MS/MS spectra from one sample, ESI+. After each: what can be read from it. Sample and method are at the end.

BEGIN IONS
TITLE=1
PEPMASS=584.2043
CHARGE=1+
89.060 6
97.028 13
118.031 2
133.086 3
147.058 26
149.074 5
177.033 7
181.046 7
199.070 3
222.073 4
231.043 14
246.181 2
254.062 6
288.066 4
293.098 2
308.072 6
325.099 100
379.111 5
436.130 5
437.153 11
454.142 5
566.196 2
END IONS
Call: Ion C21H38N5O10S2+, likely [M+H]+ of C21H37N5O10S2; structure open. Likely class: Carboxylic acids and derivatives. Retention time: 1.8 min. Collision energy 27.5.
Peak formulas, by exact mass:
  89.060 C4H9O2+
  97.028 C5H5O2+
  147.058 C5H11N2OS+
  149.074 C5H13N2OS+
  222.073 C7H16N3OS2+
  454.142 C15H28N5O7S2+ (C6H10O3 lost)
Structure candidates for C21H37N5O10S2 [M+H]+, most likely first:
  CC(C)(CO)C(O)C(=O)NCCC(=O)NCCSSCC(NC(=O)CCC(N)C(=O)O)C(=O)NCC(=O)O (in silico) (0.20)
  not listed (0.80)

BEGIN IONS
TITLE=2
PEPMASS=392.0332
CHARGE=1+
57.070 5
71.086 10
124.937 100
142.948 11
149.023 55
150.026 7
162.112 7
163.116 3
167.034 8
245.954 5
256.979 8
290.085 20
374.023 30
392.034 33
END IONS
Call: Neutral losses: H2O to 374.023. Small ions: 162.112 C7H16NO3+, 71.086 C5H11+, 57.070 C4H9+. Retention time: 1.9 min. Collision energy 27.5.

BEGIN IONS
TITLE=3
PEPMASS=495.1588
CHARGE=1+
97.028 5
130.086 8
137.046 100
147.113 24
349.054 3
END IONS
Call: Formula candidates: C16H28N6O10P+, score 0.80. If right, neutral C16H27N6O10P, [M+H]+. If C16H28N6O10P+: fragments: 147.113 C6H15N2O2+, 137.046 C5H5N4O+, 130.086 C6H12NO2+, 97.028 C5H5O2+. Retention time: 1.9 min. Collision energy 27.5.

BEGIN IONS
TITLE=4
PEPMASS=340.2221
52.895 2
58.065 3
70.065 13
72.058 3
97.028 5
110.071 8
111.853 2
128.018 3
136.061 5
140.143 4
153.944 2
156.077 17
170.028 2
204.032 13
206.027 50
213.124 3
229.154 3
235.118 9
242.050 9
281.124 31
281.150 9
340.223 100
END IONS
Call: Neutral losses: C3H9N to 281.150. Small ions: 156.077 C6H10N3O2+, 140.143 C9H18N+, 110.071 C5H8N3+, 97.028 C5H5O2+, 70.065 C4H8N+, 58.065 C3H8N+. Commonly read as 110.071 (histidine immonium), 70.065 (proline immonium), though other structures fit. Retention time: 1.9 min. Collision energy 27.5.

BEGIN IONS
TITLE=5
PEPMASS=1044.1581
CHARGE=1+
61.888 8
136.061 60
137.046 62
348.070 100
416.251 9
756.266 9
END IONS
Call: Small ions: 137.046 C5H5N4O+, 136.061 C5H6N5+. Commonly read as 136.061 (protonated adenine), though other structures fit. Retention time: 1.9 min. Collision energy 27.5.

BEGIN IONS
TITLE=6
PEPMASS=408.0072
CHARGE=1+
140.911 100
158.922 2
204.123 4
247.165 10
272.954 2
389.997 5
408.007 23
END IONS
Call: Tentative composition C10H13KN5NaO7P+. Another ion of the same compound would help confirm this. Some main peaks are unassigned, so the spectrum may be mixed. Retention time: 1.9 min. Collision energy 27.5.

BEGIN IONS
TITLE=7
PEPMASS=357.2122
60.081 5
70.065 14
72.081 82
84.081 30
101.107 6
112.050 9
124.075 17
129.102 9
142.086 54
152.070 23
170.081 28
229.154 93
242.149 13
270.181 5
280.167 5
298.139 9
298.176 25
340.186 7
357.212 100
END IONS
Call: Tentative composition C16H29N4O5+. The spectrum may be mixed. Retention time: 1.8 min. Collision energy 27.5.
Peak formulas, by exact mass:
  60.081 C3H10N+
  70.065 C4H8N+
  72.081 C4H10N+
  84.081 C5H10N+
  101.107 C5H13N2+
  112.050 C4H6N3O+
  124.075 C7H10NO+
  129.102 C6H13N2O+
  142.086 C7H12NO2+
  152.070 C8H10NO2+
  170.081 C8H12NO3+ (C8H17N3O2 lost)
  229.154 C11H21N2O3+ (C5H8N2O2 lost)
  242.149 C11H20N3O3+ (C5H9NO2 lost)
  270.181 C13H24N3O3+ (C3H5NO2 lost)
  298.139 C13H20N3O5+ (C3H9N lost)
  298.176 C14H24N3O4+ (C2H5NO lost)
  340.186 C16H26N3O5+ (NH3 lost)
  357.212 C16H29N4O5+ (precursor)

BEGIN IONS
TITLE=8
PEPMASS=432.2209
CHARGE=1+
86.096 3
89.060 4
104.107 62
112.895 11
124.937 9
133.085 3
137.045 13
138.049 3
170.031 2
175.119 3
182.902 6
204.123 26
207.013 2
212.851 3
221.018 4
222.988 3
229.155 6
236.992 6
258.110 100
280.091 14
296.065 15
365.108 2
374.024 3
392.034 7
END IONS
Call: Small ions: 137.045 C5H5N4O+, 104.107 C5H14NO+. Commonly read as 104.107 (choline), though other structures fit. Retention time: 1.9 min. Collision energy 27.5.

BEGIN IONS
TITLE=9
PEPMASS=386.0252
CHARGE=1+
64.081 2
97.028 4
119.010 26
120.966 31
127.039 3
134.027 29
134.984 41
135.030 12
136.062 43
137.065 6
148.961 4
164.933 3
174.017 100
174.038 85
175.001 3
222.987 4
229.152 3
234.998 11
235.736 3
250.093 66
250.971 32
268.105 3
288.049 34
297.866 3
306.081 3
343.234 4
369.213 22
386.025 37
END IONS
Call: [M+K]+ of C10H14N5O7P; probably adenosine 5'-monophosphate, Nc1ncnc2c1ncn2C1OC(COP(=O)(O)O)C(O)C1O or a near isomer. Retention time: 1.9 min. Collision energy 27.5.
Peak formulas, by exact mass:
  97.028 C5H5O2+
  136.062 C5H6N5+
  250.971 C5H9KO7P+ (C5H5N5 lost)
  386.025 C10H14KN5O7P+ (precursor)
Structure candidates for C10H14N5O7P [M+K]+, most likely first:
  adenosine 5'-monophosphate, Nc1ncnc2c1ncn2C1OC(COP(=O)(O)O)C(O)C1O (0.40)
  not listed (0.60)

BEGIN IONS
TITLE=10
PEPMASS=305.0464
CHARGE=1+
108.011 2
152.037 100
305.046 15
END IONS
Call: Tentative composition C7H17N2O7S2+. Likely class: Carboxylic acids and derivatives. Retention time: 1.8 min. Collision energy 27.5.
Peak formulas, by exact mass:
  152.037 C4H10NO3S+ (C3H7NO4S lost)
  305.046 C7H17N2O7S2+ (precursor)

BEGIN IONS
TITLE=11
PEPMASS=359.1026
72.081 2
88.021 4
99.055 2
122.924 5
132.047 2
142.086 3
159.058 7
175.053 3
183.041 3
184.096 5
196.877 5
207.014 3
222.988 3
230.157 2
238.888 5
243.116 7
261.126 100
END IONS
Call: [M+H]+ of C11H23N2O7PS, probably Phosphopantetheine, CC(C)(COP(=O)(O)O)C(O)C(=O)NCCC(=O)NCCS. Retention time: 1.9 min. Collision energy 27.5.
Peak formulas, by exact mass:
  88.021 C3H6NS+
  159.058 C6H11N2OS+
  184.096 C9H14NO3+ (C2H10NO4PS lost)
  261.126 C11H21N2O3S+ (H3PO4 lost)
Structure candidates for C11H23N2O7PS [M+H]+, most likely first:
  Phosphopantetheine, CC(C)(COP(=O)(O)O)C(O)C(=O)NCCC(=O)NCCS (0.77)
  not listed (0.23)

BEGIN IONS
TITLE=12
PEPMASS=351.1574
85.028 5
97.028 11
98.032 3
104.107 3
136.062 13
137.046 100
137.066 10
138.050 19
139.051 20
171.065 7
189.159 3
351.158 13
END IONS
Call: Small ions: 137.046 C5H5N4O+, 136.062 C5H6N5+, 97.028 C5H5O2+. The spectrum may be mixed. Retention time: 1.9 min. Collision energy 27.5.

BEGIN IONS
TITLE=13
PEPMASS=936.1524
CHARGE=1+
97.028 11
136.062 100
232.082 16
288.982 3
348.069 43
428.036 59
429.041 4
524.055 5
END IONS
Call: Small ions: 136.062 C5H6N5+, 97.028 C5H5O2+. Commonly read as 136.062 (protonated adenine), though other structures fit. Retention time: 1.8 min. Collision energy 27.5.

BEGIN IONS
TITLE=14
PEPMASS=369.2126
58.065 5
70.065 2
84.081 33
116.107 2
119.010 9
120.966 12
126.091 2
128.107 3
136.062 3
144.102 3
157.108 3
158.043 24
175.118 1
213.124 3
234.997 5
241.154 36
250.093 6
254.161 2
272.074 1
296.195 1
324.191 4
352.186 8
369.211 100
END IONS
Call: Small ions: 157.108 C6H13N4O+, 144.102 C7H14NO2+, 136.062 C5H6N5+, 128.107 C7H14NO+, 126.091 C7H12NO+, 116.107 C6H14NO+, 84.081 C5H10N+, 58.065 C3H8N+. Commonly read as 84.081 (lysine or pipecolate immonium), though other structures fit. The spectrum may be mixed. Retention time: 1.9 min. Collision energy 27.5.

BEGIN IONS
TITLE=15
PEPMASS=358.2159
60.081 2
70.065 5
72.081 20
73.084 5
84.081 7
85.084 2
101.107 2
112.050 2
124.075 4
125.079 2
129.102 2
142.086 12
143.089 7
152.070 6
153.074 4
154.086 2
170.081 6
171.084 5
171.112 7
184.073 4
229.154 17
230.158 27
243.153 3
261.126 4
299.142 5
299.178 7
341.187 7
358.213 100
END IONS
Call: Formula candidates: C17H32N3O3S+, score 0.69. If right, neutral C17H31N3O3S, [M+H]+. If C17H32N3O3S+: fragment formulas: 299.178 C15H27N2O2S+, 299.142 C14H23N2O3S+, 261.126 C11H21N2O3S+, 243.153 C12H23N2OS+, 230.158 C12H24NOS+, 229.154 C11H21N2O3+, 171.112 C8H15N2O2+, 171.084 C9H15OS+, 170.081 C8H12NO3+, 154.086 C8H12NO2+, 153.074 C9H13S+, 152.070 C8H10NO2+, 143.089 C8H15S+, 142.086 C7H12NO2+, 129.102 C6H13N2O+, 124.075 C7H10NO+, 112.050 C4H6N3O+, 101.107 C5H13N2+, 84.081 C5H10N+, 72.081 C4H10N+, 70.065 C4H8N+, 60.081 C3H10N+. The spectrum may be mixed. Retention time: 1.9 min. Collision energy 27.5.

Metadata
Acquired on: Thermo Q Exactive Orbitrap
Method: positive mode
Run type: pooled QC
Sample metadata: chromatography: Reversed phase; Imtakt Cadenza CD-C18 (150 x 2.1mm, 3um); sample source: Heart; material: Heart; genotype: WT
Project: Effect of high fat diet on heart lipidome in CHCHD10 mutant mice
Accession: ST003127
